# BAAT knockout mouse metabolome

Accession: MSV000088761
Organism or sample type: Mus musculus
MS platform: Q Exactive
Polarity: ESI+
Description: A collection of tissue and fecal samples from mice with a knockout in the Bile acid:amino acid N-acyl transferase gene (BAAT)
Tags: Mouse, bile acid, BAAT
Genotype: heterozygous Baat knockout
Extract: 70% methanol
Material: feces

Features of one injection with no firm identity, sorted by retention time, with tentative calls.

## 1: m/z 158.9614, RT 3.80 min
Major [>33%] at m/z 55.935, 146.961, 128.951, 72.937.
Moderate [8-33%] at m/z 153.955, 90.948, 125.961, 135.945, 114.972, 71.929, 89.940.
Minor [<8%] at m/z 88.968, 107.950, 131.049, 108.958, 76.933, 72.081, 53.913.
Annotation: Likely inorganic or metal-containing ion.

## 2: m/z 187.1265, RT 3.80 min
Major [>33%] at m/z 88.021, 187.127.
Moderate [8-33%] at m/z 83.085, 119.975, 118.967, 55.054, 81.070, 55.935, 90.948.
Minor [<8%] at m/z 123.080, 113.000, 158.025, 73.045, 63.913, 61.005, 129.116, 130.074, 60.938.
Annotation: Likely 3-cyclohexyl-1,1-dimethylthiourea, CN(C)C(=S)NC1CCCCC1 (C9H18N2S, [M+H]+).
Fragment ions: m/z 187.127 C9H19N2S+ precursor | m/z 88.021 C3H6NS+ loss of C6H13N | m/z 83.085 C6H11+ (piece *C1CCCCC1) | m/z 81.070 C6H9+ | m/z 55.054 C4H7+
Possible structures for C9H18N2S [M+H]+ (probability): 3-cyclohexyl-1,1-dimethylthiourea, CN(C)C(=S)NC1CCCCC1, p=0.71 | not listed, p=0.29

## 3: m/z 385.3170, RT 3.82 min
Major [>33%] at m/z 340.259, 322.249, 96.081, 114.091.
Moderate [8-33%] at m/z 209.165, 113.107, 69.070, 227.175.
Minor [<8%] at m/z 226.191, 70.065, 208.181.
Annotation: Mass differences fit C2H7N to 340.259. Tentative formulas, best first: C20H41N4O3+, score 0.78. If right, neutral C20H40N4O3, [M+H]+. Under C20H41N4O3+: fragment formulas: 340.259 C18H34N3O3+, 322.249 C18H32N3O2+, 227.175 C12H23N2O2+, 226.191 C12H24N3O+, 209.165 C12H21N2O+, 114.091 C6H12NO+, 113.107 C6H13N2+, 96.081 C6H10N+, 70.065 C4H8N+, 69.070 C5H9+. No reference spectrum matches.

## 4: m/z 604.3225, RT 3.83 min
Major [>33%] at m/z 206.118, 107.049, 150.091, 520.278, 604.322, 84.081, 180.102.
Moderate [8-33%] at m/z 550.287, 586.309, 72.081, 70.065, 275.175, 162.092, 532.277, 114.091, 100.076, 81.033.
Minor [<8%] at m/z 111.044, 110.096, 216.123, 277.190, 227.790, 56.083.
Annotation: Ion formula probably C31H46N3O9+.
Fragment ions: m/z 604.322 C31H46N3O9+ precursor | m/z 550.287 C28H42N2O9+• | m/z 277.190 C16H25N2O2+ | m/z 275.175 C16H23N2O2+ | m/z 216.123 C10H18NO4+ | m/z 206.118 C12H16NO2+ | m/z 180.102 C10H14NO2+ | m/z 162.092 C10H12NO+ | m/z 150.091 C9H12NO+ | m/z 114.091 C6H12NO+ | m/z 111.044 C6H7O2+ | m/z 110.096 C7H12N+ | m/z 107.049 C7H7O+ | m/z 100.076 C5H10NO+ | m/z 84.081 C5H10N+ | m/z 81.033 C5H5O+ | m/z 72.081 C4H10N+ | m/z 70.065 C4H8N+
Possible structures for C31H45N3O9 [M+H]+ (probability): O=C(CCc1ccc(O)cc1)NCCCN(CCCCNCC(=O)C(O)C(O)C(O)CO)C(=O)CCc1ccc(O)cc1 (in silico), p=0.14 | not listed, p=0.86

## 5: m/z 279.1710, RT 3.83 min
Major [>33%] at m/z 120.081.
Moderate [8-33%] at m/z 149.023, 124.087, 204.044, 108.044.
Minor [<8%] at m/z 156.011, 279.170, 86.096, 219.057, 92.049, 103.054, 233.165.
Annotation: [M+H]+ of C15H22N2O3; a weak lead is H-Ile-Phe, CCC(C)C(N)C(=O)NC(Cc1ccccc1)C(=O)O or something close to it. Likely class: Carboxylic acids and derivatives.
Fragment ions: m/z 279.170 C15H23N2O3+ precursor | m/z 149.023 C8H5O3+ | m/z 120.081 C8H10N+ | m/z 108.044 C6H6NO+ | m/z 103.054 C8H7+ | m/z 92.049 C6H6N+ | m/z 86.096 C5H12N+
Possible structures for C15H22N2O3 [M+H]+ (probability): H-Leu-Phe-OH, CC(C)CC(N)C(=O)NC(Cc1ccccc1)C(=O)O, p=0.12 | H-Phe-Leu-OH, CC(C)CC(NC(=O)C(N)Cc1ccccc1)C(=O)O, p=0.06 | H-Ile-Phe, CCC(C)C(N)C(=O)NC(Cc1ccccc1)C(=O)O, p=0.05 | Phenylalanylisoleucine, CCC(C)C(NC(=O)C(N)Cc1ccccc1)C(=O)O, p=0.03 | not listed, p=0.74

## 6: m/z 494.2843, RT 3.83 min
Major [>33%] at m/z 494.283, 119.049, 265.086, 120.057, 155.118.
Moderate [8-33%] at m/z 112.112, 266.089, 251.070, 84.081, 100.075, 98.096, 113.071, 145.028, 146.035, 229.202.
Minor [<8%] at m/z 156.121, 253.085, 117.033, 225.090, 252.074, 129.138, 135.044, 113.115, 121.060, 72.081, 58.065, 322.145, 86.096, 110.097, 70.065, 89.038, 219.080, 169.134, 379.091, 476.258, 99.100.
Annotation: Ion formula probably C28H37N4O4+. The selected precursor is its M+1 isotope peak.

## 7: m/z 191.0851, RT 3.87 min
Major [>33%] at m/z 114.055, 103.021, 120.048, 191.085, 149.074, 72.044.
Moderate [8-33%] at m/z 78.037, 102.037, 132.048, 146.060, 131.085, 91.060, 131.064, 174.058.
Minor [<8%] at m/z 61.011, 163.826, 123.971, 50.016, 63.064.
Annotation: Likely formula C7H14N2O2S ([M+H]+, ion C7H15N2O2S+). Likely class: Carboxylic acids and derivatives.
Fragment ions: m/z 191.085 C7H15N2O2S+ precursor | m/z 174.058 C7H12NO2S+ loss of NH3 | m/z 149.074 C5H13N2OS+ loss of C2H2O | m/z 132.048 C5H10NOS+ loss of C2H5NO | m/z 131.064 C5H11N2S+ loss of C2H4O2 | m/z 120.048 C4H10NOS+ loss of C3H5NO | m/z 114.055 C5H8NO2+ loss of C2H7NS | m/z 103.021 C4H7OS+ loss of C3H8N2O | m/z 102.037 C4H8NS+ loss of C3H7NO2 | m/z 78.037 C2H8NS+ | m/z 72.044 C3H6NO+ | m/z 61.011 C2H5S+
Possible structures for C7H14N2O2S [M+H]+ (probability): S-[2-(3-aminopropanoylamino)ethyl] ethanethioate, CC(=O)SCCNC(=O)CCN, p=0.38 | CC(=O)NCCC(=O)SCCN (in silico), p=0.04 | not listed, p=0.58

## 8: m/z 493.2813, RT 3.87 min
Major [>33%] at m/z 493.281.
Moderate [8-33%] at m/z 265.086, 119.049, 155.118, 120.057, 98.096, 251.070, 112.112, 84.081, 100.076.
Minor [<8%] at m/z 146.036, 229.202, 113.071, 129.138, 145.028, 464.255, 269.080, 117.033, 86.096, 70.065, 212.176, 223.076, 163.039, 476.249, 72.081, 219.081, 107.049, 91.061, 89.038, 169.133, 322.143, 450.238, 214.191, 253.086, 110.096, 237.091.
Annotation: Likely formula C28H36N4O4 ([M+H]+, ion C28H37N4O4+).
Fragment ions: m/z 493.281 C28H37N4O4+ precursor | m/z 464.255 C27H34N3O4+ loss of CH3N | m/z 450.238 C26H32N3O4+ loss of C2H5N | m/z 322.143 C20H20NO3+ | m/z 269.080 C16H13O4+ | m/z 265.086 C17H13O3+ | m/z 253.086 C16H13O3+ | m/z 251.070 C16H11O3+ | m/z 237.091 C16H13O2+ | m/z 229.202 C11H25N4O+ | m/z 223.076 C15H11O2+ | m/z 219.081 C16H11O+ | m/z 214.191 C11H24N3O+ | m/z 212.176 C11H22N3O+ | m/z 169.133 C9H17N2O+ | m/z 163.039 C9H7O3+ | m/z 155.118 C8H15N2O+ | m/z 146.036 C9H6O2+• | m/z 145.028 C9H5O2+ | m/z 129.138 C7H17N2+ | m/z 120.057 C8H8O+• | m/z 119.049 C8H7O+ | m/z 117.033 C8H5O+ | m/z 113.071 C5H9N2O+ | m/z 112.112 C7H14N+ | m/z 110.096 C7H12N+ | m/z 107.049 C7H7O+ | m/z 100.076 C5H10NO+ | m/z 98.096 C6H12N+ | m/z 89.038 C7H5+ | m/z 86.096 C5H12N+ | m/z 84.081 C5H10N+ | m/z 72.081 C4H10N+ | m/z 70.065 C4H8N+
Possible structures for C28H36N4O4 [M+H]+ (probability): O=C1C2c3cc(ccc3OC2c2ccc(O)cc2)C2CC(O)=NCCCN1CCCCNCCCN2, p=0.24 | O=C1CC2NCCCNCCCCN(CCCN1)C(=O)C=Cc1ccc(O)c(c1)Oc1ccc2cc1, p=0.20 | O=C1CC2NCCCNCCCCN(CCCN1)C(=O)C1c3c(cccc32)OC1c1ccc(O)cc1, p=0.06 | O=C1CC2NCCCCNCCCN(CCCN1)C(=O)C1c3cc2ccc3OC1c1ccc(O)cc1, p=0.03 | not listed, p=0.47

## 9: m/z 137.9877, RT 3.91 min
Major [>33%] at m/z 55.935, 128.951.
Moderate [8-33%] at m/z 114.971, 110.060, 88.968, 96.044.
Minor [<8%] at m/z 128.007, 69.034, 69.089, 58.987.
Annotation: Likely inorganic or metal-containing ion.

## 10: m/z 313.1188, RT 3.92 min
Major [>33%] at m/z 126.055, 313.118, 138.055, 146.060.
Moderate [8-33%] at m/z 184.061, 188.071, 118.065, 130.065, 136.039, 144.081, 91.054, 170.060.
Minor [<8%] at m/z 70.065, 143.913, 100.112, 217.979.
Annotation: Tentatively Calipyridone C, Cc1cc(O)cc(=O)n1C(Cc1c[nH]c2ccccc12)C(=O)O (C17H16N2O4, [M+H]+).
Fragment ions: m/z 313.118 C17H17N2O4+ precursor | m/z 188.071 C11H10NO2+ | m/z 184.061 C8H10NO4+ | m/z 170.060 C11H8NO+ | m/z 146.060 C9H8NO+ | m/z 144.081 C10H10N+ | m/z 138.055 C7H8NO2+ | m/z 136.039 C7H6NO2+ | m/z 130.065 C9H8N+ | m/z 126.055 C6H8NO2+ | m/z 118.065 C8H8N+ | m/z 91.054 C7H7+ | m/z 70.065 C4H8N+
Possible structures for C17H16N2O4 [M+H]+ (probability): Calipyridone C, Cc1cc(O)cc(=O)n1C(Cc1c[nH]c2ccccc12)C(=O)O, p=0.53 | not listed, p=0.47

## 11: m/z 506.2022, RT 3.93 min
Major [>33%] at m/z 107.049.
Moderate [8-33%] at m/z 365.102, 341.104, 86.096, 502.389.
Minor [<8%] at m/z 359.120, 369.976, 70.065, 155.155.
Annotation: Fragments with one fitting formula: 107.049 C7H7O+, 86.096 C5H12N+, 70.065 C4H8N+. Formula: undetermined. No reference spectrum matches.

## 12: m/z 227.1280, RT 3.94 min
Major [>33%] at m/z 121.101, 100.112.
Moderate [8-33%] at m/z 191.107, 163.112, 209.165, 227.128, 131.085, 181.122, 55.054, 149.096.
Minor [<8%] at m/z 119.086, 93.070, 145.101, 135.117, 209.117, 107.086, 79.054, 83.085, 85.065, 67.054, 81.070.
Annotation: Likely formula C12H18O4 ([M+H]+, ion C12H19O4+).
Fragment ions: m/z 227.128 C12H19O4+ precursor | m/z 209.117 C12H17O3+ loss of H2O | m/z 191.107 C12H15O2+ loss of 2 H2O | m/z 181.122 C11H17O2+ loss of CH2O2 | m/z 163.112 C11H15O+ loss of CH2O2 + H2O | m/z 149.096 C10H13O+ loss of C2H6O3 | m/z 145.101 C11H13+ loss of CH6O4 | m/z 135.117 C10H15+ loss of C2H4O4 | m/z 131.085 C10H11+ loss of C2H8O4 | m/z 121.101 C9H13+ | m/z 119.086 C9H11+ | m/z 107.086 C8H11+ | m/z 93.070 C7H9+ | m/z 85.065 C5H9O+ | m/z 83.085 C6H11+ | m/z 79.054 C6H7+ | m/z 67.054 C5H7+ | m/z 55.054 C4H7+
Possible structures for C12H18O4 [M+H]+ (probability): 12-hydroxyjasmonic acid, O=C(O)CC1CCC(=O)C1CC=CCCO, p=0.14 | 5-[4-(5-oxooxolan-2-yl)butyl]oxolan-2-one, O=C1CCC(CCCCC2CCC(=O)O2)O1, p=0.14 | not listed, p=0.72

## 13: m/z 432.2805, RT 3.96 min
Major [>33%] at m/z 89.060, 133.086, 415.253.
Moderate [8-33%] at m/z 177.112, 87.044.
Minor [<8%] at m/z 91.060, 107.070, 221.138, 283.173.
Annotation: Likely Nonaethylene glycol, OCCOCCOCCOCCOCCOCCOCCOCCOCCO (C18H38O10, [M+NH4]+). Likely class: Organooxygen compounds.
Fragment ions: m/z 415.253 C18H39O10+ loss of NH3 | m/z 177.112 C8H17O4+ (piece *CCOCCOCCOCCO) | m/z 133.086 C6H13O3+ (piece *CCOCCOCCO) | m/z 107.070 C4H11O3+ (piece *OCCOCCO) | m/z 89.060 C4H9O2+ (piece *CCOCCO) | m/z 87.044 C4H7O2+
Possible structures for C18H38O10 [M+NH4]+ (probability): Nonaethylene glycol, OCCOCCOCCOCCOCCOCCOCCOCCOCCO, p=0.87 | not listed, p=0.13

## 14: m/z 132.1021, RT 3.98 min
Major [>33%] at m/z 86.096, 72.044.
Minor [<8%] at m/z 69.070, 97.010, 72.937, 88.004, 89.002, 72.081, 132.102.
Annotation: [M+H]+ of C6H13NO2; a weak lead is Leucine, CC(C)CC(N)C(=O)O or something close to it. Likely class: Carboxylic acids and derivatives.
Fragment ions: m/z 132.102 C6H14NO2+ precursor | m/z 86.096 C5H12N+ loss of CH2O2 | m/z 72.044 C3H6NO+ loss of C3H8O | m/z 69.070 C5H9+ loss of CH5NO2
Possible structures for C6H13NO2 [M+H]+ (probability): Leucine, CC(C)CC(N)C(=O)O, p=0.68 | Isoleucine, CCC(C)C(N)C(=O)O, p=0.04 | not listed, p=0.28

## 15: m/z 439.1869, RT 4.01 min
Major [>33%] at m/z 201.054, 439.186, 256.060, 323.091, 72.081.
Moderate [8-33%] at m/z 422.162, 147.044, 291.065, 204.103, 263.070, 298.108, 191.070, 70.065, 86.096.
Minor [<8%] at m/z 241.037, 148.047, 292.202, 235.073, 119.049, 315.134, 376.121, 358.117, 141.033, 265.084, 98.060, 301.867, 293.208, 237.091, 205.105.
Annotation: Likely formula C24H26N2O6 ([M+H]+, ion C24H27N2O6+). A better scan would help confirm this.
Fragment ions: m/z 439.186 C24H27N2O6+ precursor | m/z 323.091 C19H15O5+ | m/z 315.134 C17H19N2O4+ | m/z 298.108 C17H16NO4+ | m/z 291.065 C18H11O4+ | m/z 263.070 C17H11O3+ | m/z 256.060 C14H10NO4+ | m/z 204.103 C12H14NO2+ | m/z 201.054 C12H9O3+ | m/z 191.070 C11H11O3+ | m/z 147.044 C9H7O2+ | m/z 119.049 C8H7O+ | m/z 86.096 C5H12N+ | m/z 72.081 C4H10N+ | m/z 70.065 C4H8N+
